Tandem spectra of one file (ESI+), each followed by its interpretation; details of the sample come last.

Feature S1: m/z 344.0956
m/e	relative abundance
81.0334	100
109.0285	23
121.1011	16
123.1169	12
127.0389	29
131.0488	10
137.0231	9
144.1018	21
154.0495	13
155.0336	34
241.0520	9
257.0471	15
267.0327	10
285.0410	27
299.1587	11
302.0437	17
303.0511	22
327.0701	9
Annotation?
Ion formula probably C14H18NO9+. This scan alone may not settle the call. Eluted at 1.8 min.
Peak formulas, by exact mass: 327.0701 C14H15O9+ (NH3 lost); 155.0336 C7H7O4+; 154.0495 C7H8NO3+; 137.0231 C7H5O3+; 131.0488 C9H7O+; 127.0389 C6H7O3+; 123.1169 C9H15+; 121.1011 C9H13+; 109.0285 C6H5O2+; 81.0334 C5H5O+

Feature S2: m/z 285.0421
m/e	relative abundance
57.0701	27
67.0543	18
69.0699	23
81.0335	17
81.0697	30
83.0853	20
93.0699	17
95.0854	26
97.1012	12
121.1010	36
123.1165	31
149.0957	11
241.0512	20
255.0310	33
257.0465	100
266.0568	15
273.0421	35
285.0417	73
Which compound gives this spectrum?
Likely iron adduct ion: FeC11H17O5+. Eluted at 1.8 min.

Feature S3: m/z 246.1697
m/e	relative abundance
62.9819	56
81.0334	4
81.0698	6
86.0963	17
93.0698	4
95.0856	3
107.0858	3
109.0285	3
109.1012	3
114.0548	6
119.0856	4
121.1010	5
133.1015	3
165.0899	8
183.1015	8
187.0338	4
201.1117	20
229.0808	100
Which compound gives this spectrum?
Ion C12H24NO4+, likely [M+NH4]+ of C12H20O4; structure open. Some main peaks are unassigned, so the spectrum may be mixed. Eluted at 1.8 min.

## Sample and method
Organism: Alternaria
Acquired on: Q Exactive
This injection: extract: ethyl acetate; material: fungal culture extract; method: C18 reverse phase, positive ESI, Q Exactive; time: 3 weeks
Project: Chemical and Genetic Fungal Diversity
Accession: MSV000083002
